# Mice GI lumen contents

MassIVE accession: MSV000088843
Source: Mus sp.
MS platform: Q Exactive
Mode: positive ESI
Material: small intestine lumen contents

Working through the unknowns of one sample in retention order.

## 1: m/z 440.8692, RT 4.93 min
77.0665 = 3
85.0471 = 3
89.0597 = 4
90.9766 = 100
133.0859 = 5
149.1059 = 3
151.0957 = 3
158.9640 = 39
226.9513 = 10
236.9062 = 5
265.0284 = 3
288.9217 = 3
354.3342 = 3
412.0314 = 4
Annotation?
Reads as inorganic or metal-containing ion. Confidence 0.80.

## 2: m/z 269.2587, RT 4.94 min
53.0642 = 3
55.0547 = 4 = C4H7+
57.0703 = 7 = C4H9+
61.0400 = 12
69.0701 = 16 = C5H9+
72.0920 = 3
73.0398 = 40 = C2H5N2O+
82.9666 = 3
82.9783 = 3
83.0856 = 16 = C6H11+
83.8788 = 3
91.8904 = 7
91.8927 = 3
97.1012 = 11 = C7H13+
111.1167 = 5 = C8H15+
118.0311 = 3
216.2609 = 3
226.2529 = 31 = C15H32N+
227.2561 = 6
253.9213 = 4
257.8829 = 4
269.2585 = 100 = C16H33N2O+ (precursor)
Best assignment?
Likely formula C16H32N2O ([M+H]+, ion C16H33N2O+). Confidence 0.79.

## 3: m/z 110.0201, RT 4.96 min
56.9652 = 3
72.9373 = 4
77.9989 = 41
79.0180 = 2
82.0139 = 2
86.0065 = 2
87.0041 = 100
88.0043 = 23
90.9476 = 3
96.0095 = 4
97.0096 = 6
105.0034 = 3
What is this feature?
Probably not a sample metabolite as such: magnesium adduct ion, MgC2H4N3O+. Confidence 0.91.

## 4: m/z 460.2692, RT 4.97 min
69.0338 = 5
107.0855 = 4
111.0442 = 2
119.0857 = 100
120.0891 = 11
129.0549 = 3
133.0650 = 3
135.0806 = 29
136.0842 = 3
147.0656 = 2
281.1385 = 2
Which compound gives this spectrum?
Fragments with one fitting formula: 135.0806 C9H11O+, 119.0857 C9H11+, 69.0338 C4H5O+. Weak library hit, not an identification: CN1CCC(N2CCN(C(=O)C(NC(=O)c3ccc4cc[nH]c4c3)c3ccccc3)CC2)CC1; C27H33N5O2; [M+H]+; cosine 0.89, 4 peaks.

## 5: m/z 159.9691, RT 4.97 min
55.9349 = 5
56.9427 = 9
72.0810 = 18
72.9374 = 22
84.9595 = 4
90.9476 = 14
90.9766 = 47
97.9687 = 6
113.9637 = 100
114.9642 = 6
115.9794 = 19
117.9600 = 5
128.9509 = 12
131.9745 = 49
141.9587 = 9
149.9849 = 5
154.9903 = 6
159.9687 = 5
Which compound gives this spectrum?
Reads as inorganic or metal-containing ion. Confidence 0.80.

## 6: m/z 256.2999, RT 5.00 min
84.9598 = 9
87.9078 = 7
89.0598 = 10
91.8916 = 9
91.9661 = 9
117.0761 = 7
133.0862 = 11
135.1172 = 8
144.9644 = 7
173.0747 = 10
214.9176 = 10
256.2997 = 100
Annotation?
Ion formula probably C17H38N+.

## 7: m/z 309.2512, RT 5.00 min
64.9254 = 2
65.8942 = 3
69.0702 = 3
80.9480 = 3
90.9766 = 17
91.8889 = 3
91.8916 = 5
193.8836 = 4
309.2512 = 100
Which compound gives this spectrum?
Ion formula probably C16H34N2NaO2+. Another ion of the same compound would help confirm this.

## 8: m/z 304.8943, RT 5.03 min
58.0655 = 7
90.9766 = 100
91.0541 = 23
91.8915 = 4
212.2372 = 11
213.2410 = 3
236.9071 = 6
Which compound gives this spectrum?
Fragments with one fitting formula: 91.0541 C7H7+, 58.0655 C3H8N+. Often a marker: 91.0541 (benzyl or tropylium); isomers are possible.

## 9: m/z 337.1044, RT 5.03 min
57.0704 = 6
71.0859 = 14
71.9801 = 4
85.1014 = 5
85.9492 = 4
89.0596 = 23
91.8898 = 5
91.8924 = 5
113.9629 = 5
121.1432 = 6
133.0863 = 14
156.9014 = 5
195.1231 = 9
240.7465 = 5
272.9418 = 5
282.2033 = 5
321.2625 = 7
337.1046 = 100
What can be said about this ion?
Composition C18H18NaO5+; not identified further. Another ion of the same compound would help confirm this.

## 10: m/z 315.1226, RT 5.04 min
64.9778 = 8
90.9766 = 7
91.8897 = 6
91.8921 = 9
105.0334 = 19 = C7H5O+
106.8573 = 4
111.8734 = 3
149.0597 = 100 = C9H9O2+
149.9733 = 4
150.0629 = 10
170.9612 = 4
275.2092 = 16
What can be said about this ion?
Likely formula C18H18O5 ([M+H]+, ion C18H19O5+). A better scan would help confirm this. Confidence 0.83.
Chance of each structure for C18H18O5 [M+H]+: Diethylene glycol dibenzoate, O=C(OCCOCCOC(=O)c1ccccc1)c1ccccc1 (26%); none of these (74%)

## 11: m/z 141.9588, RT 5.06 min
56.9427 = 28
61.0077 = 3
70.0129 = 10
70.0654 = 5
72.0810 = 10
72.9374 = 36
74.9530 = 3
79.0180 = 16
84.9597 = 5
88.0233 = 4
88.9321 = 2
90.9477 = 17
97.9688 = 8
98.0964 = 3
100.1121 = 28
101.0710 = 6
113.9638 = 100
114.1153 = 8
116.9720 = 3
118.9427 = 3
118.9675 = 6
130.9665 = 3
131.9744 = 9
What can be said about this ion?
Reads as inorganic or metal-containing ion. Confidence 0.80.

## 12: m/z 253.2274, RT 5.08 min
67.0545 = 4 = C5H7+
71.0858 = 4 = C5H11+
81.0699 = 11 = C6H9+
82.9449 = 4
83.0857 = 5 = C6H11+
84.0807 = 5 = C5H10N+
90.9767 = 5
92.9706 = 4
95.0855 = 11 = C7H11+
109.1012 = 16 = C8H13+
123.1168 = 10 = C9H15+
127.0866 = 6 = C6H11N2O+
141.1028 = 4 = C7H13N2O+
150.0149 = 4
154.1585 = 6 = C10H20N+
193.1954 = 8 = C14H25+
193.9054 = 4
210.2217 = 24 = C14H28N+
253.2272 = 100 = C15H29N2O+ (precursor)
Annotation?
Ion formula probably C15H29N2O+. Confidence 0.72.

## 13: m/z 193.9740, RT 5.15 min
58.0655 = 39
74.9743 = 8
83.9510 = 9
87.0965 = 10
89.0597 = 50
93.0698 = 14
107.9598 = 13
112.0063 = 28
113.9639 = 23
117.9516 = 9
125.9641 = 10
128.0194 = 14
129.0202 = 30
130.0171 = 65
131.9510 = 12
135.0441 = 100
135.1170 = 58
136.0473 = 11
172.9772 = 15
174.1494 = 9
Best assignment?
Not annotated.

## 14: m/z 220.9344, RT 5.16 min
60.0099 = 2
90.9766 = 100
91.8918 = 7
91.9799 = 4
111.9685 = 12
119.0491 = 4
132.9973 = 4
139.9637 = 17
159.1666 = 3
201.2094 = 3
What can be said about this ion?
Reads as inorganic or metal-containing ion. Confidence 0.80.

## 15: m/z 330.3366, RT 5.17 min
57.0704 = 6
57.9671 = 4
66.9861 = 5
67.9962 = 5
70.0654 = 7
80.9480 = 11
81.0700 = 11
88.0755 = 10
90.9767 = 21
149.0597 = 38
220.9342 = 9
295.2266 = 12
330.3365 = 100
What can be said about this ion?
Composition C20H44NO2+; not identified further.

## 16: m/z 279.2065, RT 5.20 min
55.0546 = 7 = C4H7+
64.9777 = 18
67.0545 = 9 = C5H7+
69.0702 = 13 = C5H9+
77.8825 = 7
80.9480 = 42
81.0700 = 11 = C6H9+
82.9450 = 28
83.0855 = 13 = C6H11+
87.1194 = 7
90.9767 = 37
95.0855 = 17 = C7H11+
107.0854 = 10 = C8H11+
109.1014 = 17 = C8H13+
111.0801 = 7 = C7H11O+
121.1012 = 11 = C9H13+
123.1167 = 8 = C9H15+
133.0648 = 28 = C9H9O+
133.1015 = 8 = C10H13+
138.8286 = 6
144.9275 = 11
147.1163 = 6 = C11H15+
149.0233 = 33
150.0269 = 9
163.1115 = 12 = C11H15O+
212.1240 = 7
216.9505 = 13
219.1741 = 100 = C15H23O+
220.1782 = 10
225.1023 = 15
245.2260 = 11
Which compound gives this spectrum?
Likely formula C16H26N2O2 ([M+H]+, ion C16H27N2O2+). Class: Benzene and substituted derivatives. A better scan would help confirm this. Confidence 0.92.
Chance of each structure for C16H26N2O2 [M+H]+: (3,5-ditert-butyl-4-hydroxyphenyl)methylurea, CC(C)(C)c1cc(CNC(N)=O)cc(C(C)(C)C)c1O (27%); CN(Cc1cc(C(C)(C)C)c(O)c(C(C)(C)C)c1)N=O (in silico) (9%); none of these (64%)
